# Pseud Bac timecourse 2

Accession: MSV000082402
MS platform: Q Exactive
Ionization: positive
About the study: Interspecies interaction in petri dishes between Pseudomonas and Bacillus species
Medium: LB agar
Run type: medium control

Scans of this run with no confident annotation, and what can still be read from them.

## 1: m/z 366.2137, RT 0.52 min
x=86.0965 y=11 = C5H12N+, x=110.0713 y=63 = C5H8N3+, x=166.0612 y=71 = C7H8N3O2+, x=178.1339 y=12 = C10H16N3+ loss of C7H12N2O4, x=223.1554 y=19 = C11H19N4O+ loss of C6H9NO3, x=234.1237 y=46 = C12H16N3O2+ loss of C5H12N2O2, x=235.1190 y=16 = C11H15N4O2+ loss of C6H13NO2, x=251.1502 y=100 = C12H19N4O2+ loss of C5H9NO2, x=253.1293 y=7 = C11H17N4O3+ loss of C6H11NO, x=366.2134 y=9 = precursor
Interpretation: Tentatively CC(C)CC(N)C(=O)NC(Cc1cnc[nH]1)C(=O)N1CCCC1C(=O)O or a related isomer (C17H27N5O4, [M+H]+).
Chance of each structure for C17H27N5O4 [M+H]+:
- CC(C)CC(N)C(=O)NC(Cc1cnc[nH]1)C(=O)N1CCCC1C(=O)O 39%
- CCC(C)C(N)C(=O)NC(Cc1cnc[nH]1)C(=O)N1CCCC1C(=O)O 17%
- not listed 44%

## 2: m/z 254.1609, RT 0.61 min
x=98.0599 y=2, x=125.0710 y=3, x=167.1179 y=8 = C9H15N2O+ loss of C2H5N3O, x=194.1288 y=17 = C10H16N3O+ loss of CH4N2O, x=195.1128 y=95 = C10H15N2O2+ loss of CH5N3, x=237.1347 y=7 = C11H17N4O2+ loss of NH3, x=254.1611 y=100 = precursor
Interpretation: Tentatively Verpacamide A, NC(N)=NCCCC1NC(=O)C2CCCN2C1=O or a related isomer (C11H19N5O2, [M+H]+). Likely class: Carboxylic acids and derivatives.
Chance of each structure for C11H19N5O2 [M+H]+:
- Verpacamide A, NC(N)=NCCCC1NC(=O)C2CCCN2C1=O 60%
- not listed 40%

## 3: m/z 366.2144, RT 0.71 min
x=86.0965 y=10 = C5H12N+, x=110.0713 y=70 = C5H8N3+, x=138.0666 y=6 = C6H8N3O+, x=166.0612 y=49 = C7H8N3O2+, x=178.1338 y=20 = C10H16N3+ loss of C7H12N2O4, x=223.1554 y=43 = C11H19N4O+ loss of C6H9NO3, x=234.1237 y=32 = C12H16N3O2+ loss of C5H12N2O2, x=235.1190 y=11 = C11H15N4O2+ loss of C6H13NO2, x=251.1502 y=100 = C12H19N4O2+ loss of C5H9NO2, x=366.2103 y=8 = precursor
Interpretation: Tentatively CC(C)CC(N)C(=O)NC(Cc1cnc[nH]1)C(=O)N1CCCC1C(=O)O or a related isomer (C17H27N5O4, [M+H]+).
Chance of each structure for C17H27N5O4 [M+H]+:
- CC(C)CC(N)C(=O)NC(Cc1cnc[nH]1)C(=O)N1CCCC1C(=O)O 39%
- CCC(C)C(N)C(=O)NC(Cc1cnc[nH]1)C(=O)N1CCCC1C(=O)O 17%
- not listed 44%

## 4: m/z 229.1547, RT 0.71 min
x=85.0398 y=1 = C3H5N2O+ loss of C8H16O2, x=86.0965 y=3 = C5H12N+ loss of C6H9NO3, x=113.0344 y=1 = C4H5N2O2+ loss of C7H16O, x=132.1018 y=3 = C6H14NO2+ loss of C5H7NO, x=141.1021 y=2 = C7H13N2O+ loss of C4H8O2, x=142.1059 y=4, x=170.1008 y=3, x=183.1491 y=12 = C10H19N2O+ loss of CH2O2, x=212.1110 y=12, x=229.1546 y=100 = precursor
Interpretation: Tentative composition C11H21N2O3+. Likely class: Carboxylic acids and derivatives.

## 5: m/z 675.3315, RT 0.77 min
x=86.0966 y=8 = C5H12N+, x=112.0869 y=7 = C5H10N3+, x=115.0864 y=5 = C5H11N2O+, x=241.1303 y=35 = C10H17N4O3+, x=269.1244 y=17, x=286.1525 y=4, x=435.2956 y=4, x=546.2929 y=6, x=671.0319 y=3, x=675.3315 y=100 = precursor
Interpretation: Tentative composition C27H47N8O12+.

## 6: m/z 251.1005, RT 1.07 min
x=86.0968 y=3, x=88.0394 y=8 = C3H6NO2+ loss of C7H10NNaO2, x=110.0713 y=7, x=138.0526 y=85 = C5H9NNaO2+ loss of C5H7NO2, x=146.0602 y=39 = C9H8NO+ loss of CH8NNaO3, x=152.0318 y=23 = C5H7NNaO3+ loss of C5H9NO, x=154.0840 y=67 = C6H13NNaO2+ loss of C4H3NO2, x=204.9335 y=6, x=232.9285 y=18, x=251.1003 y=100 = precursor
Interpretation: Likely formula C10H16N2O4 ([M+Na]+, ion C10H16N2NaO4+). Likely class: Carboxylic acids and derivatives.

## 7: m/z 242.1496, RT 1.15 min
x=84.0445 y=28 = C4H6NO+ loss of C7H14N2O2, x=86.0965 y=52 = C5H12N+ loss of C6H8N2O3, x=129.0659 y=39 = C5H9N2O2+ loss of C6H11NO, x=141.0659 y=2, x=169.1334 y=5 = C9H17N2O+ loss of C2H3NO2, x=197.1284 y=100 = C10H17N2O2+ loss of CH3NO, x=225.1236 y=73 = C11H17N2O3+ loss of NH3, x=242.1499 y=3 = precursor
Interpretation: Tentatively CC(C)CC1NC(=O)C(CCC(N)=O)NC1=O or a related isomer (C11H19N3O3, [M+H]+). Likely class: Carboxylic acids and derivatives.
Chance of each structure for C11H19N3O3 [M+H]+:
- CC(C)CC1NC(=O)C(CCC(N)=O)NC1=O 64%
- 3-(5-butan-2-yl-3,6-dioxopiperazin-2-yl)propanamide, CCC(C)C1NC(=O)C(CCC(N)=O)NC1=O (in silico) 3%
- not listed 33%

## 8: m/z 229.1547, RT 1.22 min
x=84.0446 y=3, x=86.0966 y=53 = C5H12N+ loss of C6H9NO3, x=116.0707 y=100 = C5H10NO2+ loss of C6H11NO, x=118.0861 y=2, x=183.1129 y=4 = C9H15N2O2+ loss of C2H6O, x=229.1548 y=14 = precursor
Interpretation: Tentatively H-Ile-Pro-OH, CCC(C)C(N)C(=O)N1CCCC1C(=O)O or a related isomer (C11H20N2O3, [M+H]+). Likely class: Carboxylic acids and derivatives.
Chance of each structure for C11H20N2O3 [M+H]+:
- H-Ile-Pro-OH, CCC(C)C(N)C(=O)N1CCCC1C(=O)O 18%
- Leucylproline, CC(C)CC(N)C(=O)N1CCCC1C(=O)O 14%
- not listed 68%

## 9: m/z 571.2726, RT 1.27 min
x=143.0450 y=2, x=185.0558 y=8 = C7H9N2O4+, x=187.1076 y=100 = C8H15N2O3+, x=240.0983 y=7 = C10H14N3O4+, x=258.1090 y=6 = C10H16N3O5+, x=268.0926 y=34 = C11H14N3O5+, x=286.1025 y=16 = C11H16N3O6+, x=339.1672 y=10 = C15H23N4O5+, x=367.1607 y=15, x=385.1719 y=4
Interpretation: Likely formula C24H38N6O10 ([M+H]+, ion C24H39N6O10+).

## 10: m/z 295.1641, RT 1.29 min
x=84.0445 y=5 = C4H6NO+, x=86.0965 y=100 = C5H12N+, x=120.0807 y=14 = C8H10N+ loss of C7H13NO4, x=136.0755 y=4 = C8H10NO+ loss of C7H13NO3, x=165.0545 y=4, x=166.0863 y=12 = C9H12NO2+ loss of C6H11NO2, x=182.0811 y=9 = C9H12NO3+ loss of C6H11NO, x=231.1125 y=8 = C13H15N2O2+ loss of C2H8O2, x=277.1181 y=6, x=295.1649 y=4 = precursor
Interpretation: Tentatively H-Leu-Tyr-OH, CC(C)CC(N)C(=O)NC(Cc1ccc(O)cc1)C(=O)O or a related isomer (C15H22N2O4, [M+H]+). Likely class: Carboxylic acids and derivatives.
Chance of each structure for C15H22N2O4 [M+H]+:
- H-Leu-Tyr-OH, CC(C)CC(N)C(=O)NC(Cc1ccc(O)cc1)C(=O)O 56%
- Ile-Tyr, CCC(C)C(N)C(=O)NC(Cc1ccc(O)cc1)C(=O)O 11%
- not listed 33%

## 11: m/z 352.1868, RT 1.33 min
x=86.0965 y=28 = C5H12N+, x=91.0542 y=3, x=119.0491 y=3, x=136.0757 y=100 = C8H10NO+, x=189.1233 y=9 = C8H17N2O3+ loss of C9H9NO2, x=249.1596 y=50 = C14H21N2O2+ loss of C3H5NO3, x=277.1543 y=10 = C15H21N2O3+ loss of C2H5NO2
Interpretation: Tentatively Tyr-Leu-Gly, CC(C)CC(NC(=O)C(N)Cc1ccc(O)cc1)C(=O)NCC(=O)O or a related isomer (C17H25N3O5, [M+H]+).
Chance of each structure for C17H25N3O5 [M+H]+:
- Tyr-Leu-Gly, CC(C)CC(NC(=O)C(N)Cc1ccc(O)cc1)C(=O)NCC(=O)O 40%
- Tyr-Ile-Gly, CCC(C)C(NC(=O)C(N)Cc1ccc(O)cc1)C(=O)NCC(=O)O 11%
- not listed 49%

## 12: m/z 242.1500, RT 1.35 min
x=84.0445 y=35 = C4H6NO+ loss of C7H14N2O2, x=86.0965 y=89 = C5H12N+ loss of C6H8N2O3, x=113.0709 y=3, x=129.0658 y=13 = C5H9N2O2+ loss of C6H11NO, x=141.0659 y=12 = C6H9N2O2+ loss of C5H11NO, x=197.1284 y=96 = C10H17N2O2+ loss of CH3NO, x=207.1125 y=2, x=225.1235 y=100 = C11H17N2O3+ loss of NH3, x=242.1507 y=3 = precursor
Interpretation: Tentatively CC(C)CC1NC(=O)C(CCC(N)=O)NC1=O or a related isomer (C11H19N3O3, [M+H]+). Likely class: Carboxylic acids and derivatives.
Chance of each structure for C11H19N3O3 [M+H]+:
- CC(C)CC1NC(=O)C(CCC(N)=O)NC1=O 64%
- 3-(5-butan-2-yl-3,6-dioxopiperazin-2-yl)propanamide, CCC(C)C1NC(=O)C(CCC(N)=O)NC1=O (in silico) 3%
- not listed 33%

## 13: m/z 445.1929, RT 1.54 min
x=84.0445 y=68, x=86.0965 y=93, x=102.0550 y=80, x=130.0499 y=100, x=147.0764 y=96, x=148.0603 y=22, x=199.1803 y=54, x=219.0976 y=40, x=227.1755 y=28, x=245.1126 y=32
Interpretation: Reads as magnesium adduct ion (MgC16H36NO9Cl+).

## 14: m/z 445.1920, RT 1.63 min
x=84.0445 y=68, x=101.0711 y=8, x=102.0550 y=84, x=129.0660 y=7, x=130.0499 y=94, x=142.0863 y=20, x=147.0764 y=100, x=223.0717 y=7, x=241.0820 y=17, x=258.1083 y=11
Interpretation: Reads as magnesium adduct ion (MgC16H36NO9Cl+).

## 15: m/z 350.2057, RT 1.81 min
x=86.0965 y=3 = C5H12N+, x=110.0712 y=1, x=138.0525 y=33 = C5H9NNaO2+, x=140.0683 y=3 = C5H11NNaO2+, x=154.0838 y=3 = C6H13NNaO2+ loss of C10H16N2O2, x=156.0769 y=2 = C6H10N3O2+ loss of C10H19NaO2, x=164.0682 y=3 = C7H11NNaO2+ loss of C9H18N2O2, x=251.1356 y=1, x=253.1521 y=45 = C11H22N2NaO3+ loss of C5H7NO, x=350.2051 y=100 = precursor
Interpretation: Likely formula C16H29N3O4 ([M+Na]+, ion C16H29N3NaO4+). Likely class: Carboxylic acids and derivatives.
Chance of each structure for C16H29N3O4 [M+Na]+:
- Val-Leu-Pro, CC(C)CC(NC(=O)C(N)C(C)C)C(=O)N1CCCC1C(=O)O 22%
- Val-Ile-Pro, CCC(C)C(NC(=O)C(N)C(C)C)C(=O)N1CCCC1C(=O)O 14%
- not listed 64%

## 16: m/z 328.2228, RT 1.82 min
x=86.0965 y=67 = C5H12N+, x=116.0706 y=100 = C5H10NO2+, x=185.1648 y=76 = C10H21N2O+ loss of C6H9NO3, x=213.1598 y=25 = C11H21N2O2+ loss of C5H9NO2, x=215.1392 y=4 = C10H19N2O3+ loss of C6H11NO, x=229.1554 y=2
Interpretation: Tentatively Leu-Val-Pro, CC(C)CC(N)C(=O)NC(C(=O)N1CCCC1C(=O)O)C(C)C or a related isomer (C16H29N3O4, [M+H]+). Likely class: Carboxylic acids and derivatives.
Chance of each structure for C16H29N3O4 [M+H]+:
- Ile-Val-Pro, CCC(C)C(N)C(=O)NC(C(=O)N1CCCC1C(=O)O)C(C)C 10%
- Val-Ile-Pro, CCC(C)C(NC(=O)C(N)C(C)C)C(=O)N1CCCC1C(=O)O 8%
- Leu-Val-Pro, CC(C)CC(N)C(=O)NC(C(=O)N1CCCC1C(=O)O)C(C)C 6%
- Val-Leu-Pro, CC(C)CC(NC(=O)C(N)C(C)C)C(=O)N1CCCC1C(=O)O 4%
- not listed 72%

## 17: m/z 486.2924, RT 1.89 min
x=86.0966 y=26 = C5H12N+, x=155.0816 y=20 = C7H11N2O2+, x=169.1335 y=100 = C9H17N2O+, x=183.1492 y=36 = C10H19N2O+, x=197.1285 y=48 = C10H17N2O2+, x=268.1653 y=20 = C13H22N3O3+, x=316.1866 y=21 = C14H26N3O5+ loss of C8H14N2O2, x=339.2392 y=23, x=387.2249 y=22 = C17H31N4O6+ loss of C5H9NO, x=486.2926 y=33 = precursor
Interpretation: Likely formula C22H39N5O7 ([M+H]+, ion C22H40N5O7+).

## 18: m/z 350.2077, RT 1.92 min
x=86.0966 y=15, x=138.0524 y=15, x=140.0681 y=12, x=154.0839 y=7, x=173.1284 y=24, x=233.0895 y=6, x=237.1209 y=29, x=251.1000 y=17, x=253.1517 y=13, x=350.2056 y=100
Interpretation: Ion formula C18H28N3O4+; adduct and structure open. Possibly formed in the source.

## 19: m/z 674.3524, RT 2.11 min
x=115.0863 y=3, x=130.0499 y=5 = C5H8NO3+, x=147.0764 y=22 = C5H11N2O3+, x=217.1340 y=3, x=227.1026 y=7 = C10H15N2O4+, x=233.1285 y=14 = C13H17N2O2+, x=244.1292 y=100 = C10H18N3O4+, x=261.1232 y=7 = C14H17N2O3+, x=504.2449 y=15 = C24H34N5O7+ loss of C8H14N2O2, x=674.3520 y=4 = precursor
Interpretation: Tentatively CC(N)C(=O)NC(C(=O)N1CCCC1C(=O)NC(Cc1ccc(O)cc1)C(=O)N1CCCC1C(=O)NC(CCC(N)=O)C(=O)O)C(C)C or a related isomer (C32H47N7O9, [M+H]+).
Chance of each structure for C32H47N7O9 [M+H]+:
- CC(N)C(=O)NC(C(=O)N1CCCC1C(=O)NC(Cc1ccc(O)cc1)C(=O)N1CCCC1C(=O)NC(CCC(N)=O)C(=O)O)C(C)C 51%
- not listed 49%

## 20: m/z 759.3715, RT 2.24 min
x=86.0965 y=54 = C5H12N+, x=104.0529 y=89 = C4H10NS+, x=133.0609 y=35 = C4H9N2O3+, x=181.0971 y=23, x=209.0921 y=22, x=217.1370 y=54 = C10H21N2OS+, x=340.1327 y=100, x=425.2215 y=39, x=453.2161 y=22, x=510.2378 y=54
Interpretation: Tentative composition C32H55N8O11S+.
Chance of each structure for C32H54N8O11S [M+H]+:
- CSCCC(NC(=O)C1CCCN1C(=O)C(N)CCC(=O)O)C(=O)NC(CC(C)C)C(=O)NCC(=O)NC(C(=O)NC(CC(N)=O)C(=O)O)C(C)C (in silico) 16%
- not listed 84%

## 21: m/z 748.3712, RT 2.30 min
x=84.0808 y=34 = C5H10N+, x=129.1021 y=33 = C6H13N2O+, x=147.1128 y=29 = C6H15N2O2+, x=185.0917 y=30 = C8H13N2O3+, x=217.1337 y=51 = C13H17N2O+, x=226.1549 y=27 = C11H20N3O2+, x=233.0951 y=24, x=244.1657 y=100 = C11H22N3O3+, x=488.2869 y=35, x=748.3699 y=60 = precursor
Interpretation: [M+H]+ of C35H53N7O9S; probably CSCCC(NC(=O)C(N)CCC(=O)O)C(=O)N1CCCC1C(=O)NC(Cc1ccccc1)C(=O)N1CCCC1C(=O)NC(CCCCN)C(=O)O or a near isomer. Likely class: Polypeptides.
Chance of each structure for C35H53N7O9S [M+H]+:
- CSCCC(NC(=O)C(N)CCC(=O)O)C(=O)N1CCCC1C(=O)NC(Cc1ccccc1)C(=O)N1CCCC1C(=O)NC(CCCCN)C(=O)O 78%
- not listed 22%

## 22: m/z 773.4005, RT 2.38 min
x=86.0966 y=99 = C5H12N+, x=101.0710 y=32 = C4H9N2O+, x=129.1023 y=36 = C6H13N2O+, x=132.1018 y=34 = C6H14NO2+, x=133.0609 y=62 = C4H9N2O3+, x=171.1128 y=45 = C8H15N2O2+, x=243.1335 y=35 = C11H19N2O4+, x=244.0931 y=100, x=343.1980 y=39, x=373.1351 y=35
Interpretation: Likely formula C33H56N8O13 ([M+H]+, ion C33H57N8O13+). This scan alone may not settle the call.

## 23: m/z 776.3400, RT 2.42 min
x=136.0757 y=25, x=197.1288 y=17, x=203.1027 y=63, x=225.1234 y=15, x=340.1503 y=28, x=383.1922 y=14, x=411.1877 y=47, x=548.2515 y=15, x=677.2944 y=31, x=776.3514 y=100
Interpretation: By mass alone: 136.0757 C8H10NO+. Possible markers: 136.0757 (tyrosine immonium).

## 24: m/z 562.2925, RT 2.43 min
x=86.0964 y=8 = C5H12N+, x=104.0529 y=26 = C4H10NS+, x=130.0863 y=2, x=157.0966 y=4 = C7H13N2O2+, x=185.0922 y=14 = C8H13N2O3+, x=203.1027 y=6 = C8H15N2O4+, x=229.1549 y=100 = C11H21N2O3+, x=279.1346 y=9 = C14H19N2O4+, x=316.1324 y=5 = C13H22N3O4S+, x=360.1950 y=6 = C16H30N3O4S+
Interpretation: Likely formula C24H43N5O8S ([M+H]+, ion C24H44N5O8S+). This scan alone may not settle the call.

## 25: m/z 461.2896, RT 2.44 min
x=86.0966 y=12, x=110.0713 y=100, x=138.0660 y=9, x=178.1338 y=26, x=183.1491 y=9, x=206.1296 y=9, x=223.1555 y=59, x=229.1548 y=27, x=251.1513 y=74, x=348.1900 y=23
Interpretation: By mass alone: 138.0660 C6H8N3O+, 110.0713 C5H8N3+, 86.0966 C5H12N+. Possible markers: 110.0713 (histidine immonium).

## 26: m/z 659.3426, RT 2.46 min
x=86.0967 y=10 = C5H12N+, x=130.0509 y=3, x=148.0599 y=4, x=148.0804 y=3, x=171.1128 y=3, x=217.1335 y=22 = C13H17N2O+, x=245.1124 y=100 = C10H17N2O5+, x=489.2348 y=18 = C24H33N4O7+ loss of C8H14N2O2, x=506.3833 y=3, x=659.3385 y=3 = precursor
Interpretation: Tentatively CC(NC(=O)C(N)C(C)C)C(=O)N1CCCC1C(=O)NC(Cc1ccccc1)C(=O)N1CCCC1C(=O)NC(CCC(=O)O)C(=O)O or a related isomer (C32H46N6O9, [M+H]+). Likely class: Carboxylic acids and derivatives.
Chance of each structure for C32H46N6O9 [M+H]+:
- CC(NC(=O)C(N)C(C)C)C(=O)N1CCCC1C(=O)NC(Cc1ccccc1)C(=O)N1CCCC1C(=O)NC(CCC(=O)O)C(=O)O 35%
- CC(N)C(=O)NC(C(=O)N1CCCC1C(=O)NC(Cc1ccccc1)C(=O)N1CCCC1C(=O)NC(CCC(=O)O)C(=O)O)C(C)C (in silico) 6%
- not listed 59%

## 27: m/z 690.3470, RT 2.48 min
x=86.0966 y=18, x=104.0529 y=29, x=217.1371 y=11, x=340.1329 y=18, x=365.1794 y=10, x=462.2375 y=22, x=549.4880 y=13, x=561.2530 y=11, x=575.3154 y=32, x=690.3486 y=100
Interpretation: By mass alone: 86.0966 C5H12N+. Possible markers: 86.0966 (leucine or isoleucine immonium).

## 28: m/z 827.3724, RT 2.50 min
x=86.0965 y=4 = C5H12N+, x=107.1006 y=3, x=125.0384 y=3, x=229.1552 y=4 = C11H21N2O3+, x=528.9936 y=3, x=595.2697 y=13, x=641.2726 y=5, x=728.3091 y=28 = C34H46N7O9S+ loss of C3H10NNaO, x=827.3723 y=100 = precursor
Interpretation: Likely formula C37H56N8O10S ([M+Na]+, ion C37H56N8NaO10S+). This ion alone may not settle the call.

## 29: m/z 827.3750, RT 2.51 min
x=194.8672 y=3, x=223.7648 y=3, x=229.1549 y=3 = C11H21N2O3+, x=587.7894 y=3, x=595.2671 y=13, x=641.2764 y=7, x=716.9194 y=3, x=728.3057 y=34, x=827.3724 y=100 = precursor
Interpretation: Likely formula C37H56N8O10S ([M+Na]+, ion C37H56N8NaO10S+). This ion alone may not settle the call.

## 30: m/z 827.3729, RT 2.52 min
x=92.9380 y=4, x=229.1559 y=13 = C14H22NaO+, x=402.4604 y=3, x=476.8078 y=4, x=595.2700 y=8, x=641.2704 y=13, x=728.3057 y=26, x=827.3743 y=100 = precursor
Interpretation: Likely formula C37H56N8O10S ([M+Na]+, ion C37H56N8NaO10S+). This ion alone may not settle the call.

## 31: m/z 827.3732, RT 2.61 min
x=450.1976 y=2, x=512.2322 y=4, x=513.2124 y=5, x=595.2670 y=12, x=596.2494 y=3, x=641.2727 y=10, x=682.3008 y=4, x=710.2929 y=3 = C32H45N7NaO8S+ loss of C5H11NO2, x=728.3056 y=26, x=827.3741 y=100 = precursor
Interpretation: Likely formula C37H56N8O10S ([M+Na]+, ion C37H56N8NaO10S+). This ion alone may not settle the call.

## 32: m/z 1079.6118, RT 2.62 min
x=86.0967 y=100 = C5H12N+, x=98.0602 y=35 = C5H8NO+, x=126.0551 y=37 = C6H8NO2+, x=183.1499 y=47 = C10H19N2O+, x=195.1129 y=39 = C10H15N2O2+, x=200.1395 y=73 = C9H18N3O2+, x=215.1392 y=68 = C10H19N2O3+, x=308.1959 y=73 = C16H26N3O3+, x=391.2359 y=34, x=852.4810 y=69
Interpretation: Tentatively CCC(C)C(NC(=O)C(N)CC(N)=O)C(=O)N1CCCC1C(=O)N1CCCC1C(=O)NC(CC(C)C)C(=O)NC(C(=O)NC(CCC(N)=O)C(=O)NC(C(=O)N1CCCC1C(=O)NC(C(=O)O)C(C)C)C(C)O)C(C)O or a related isomer (C49H82N12O15, [M+H]+).
Chance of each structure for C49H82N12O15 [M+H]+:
- CCC(C)C(NC(=O)C(N)CC(N)=O)C(=O)N1CCCC1C(=O)N1CCCC1C(=O)NC(CC(C)C)C(=O)NC(C(=O)NC(CCC(N)=O)C(=O)NC(C(=O)N1CCCC1C(=O)NC(C(=O)O)C(C)C)C(C)O)C(C)O 29%
- not listed 71%

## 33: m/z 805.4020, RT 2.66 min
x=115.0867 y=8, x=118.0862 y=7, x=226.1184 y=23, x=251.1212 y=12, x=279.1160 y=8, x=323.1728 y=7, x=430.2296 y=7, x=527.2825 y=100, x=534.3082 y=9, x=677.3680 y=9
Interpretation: By mass alone: 118.0862 C5H12NO2+, 115.0867 C5H11N2O+.

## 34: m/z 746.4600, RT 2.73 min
x=110.0713 y=80 = C5H8N3+, x=178.1341 y=17 = C10H16N3+, x=183.1490 y=80 = C10H19N2O+, x=189.1234 y=18 = C8H17N2O3+, x=211.1442 y=60 = C11H19N2O2+, x=223.1559 y=57 = C11H19N4O+, x=251.1503 y=75 = C12H19N4O2+, x=286.1757 y=100 = C13H24N3O4+, x=496.3147 y=32, x=746.4635 y=43 = precursor
Interpretation: Tentative composition C36H60N9O8+.
